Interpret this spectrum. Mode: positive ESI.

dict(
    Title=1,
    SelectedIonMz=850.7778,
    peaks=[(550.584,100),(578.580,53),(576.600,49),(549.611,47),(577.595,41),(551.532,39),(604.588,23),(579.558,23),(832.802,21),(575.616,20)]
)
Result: Ion formula probably C53H102NO6+. What was isolated is the M+2 isotope of that ion. It comes off at 27.9 min.

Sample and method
Organism or sample type: Homo sapiens
Mass spectrometer: LTQ Orbitrap Velos
This injection: method: positive ion mode lipidomics, LC-MS/MS; material: cultured cells (lipid extract); genotype: ZIKV NS4B expression; strain: HEK293T cell line
Dataset: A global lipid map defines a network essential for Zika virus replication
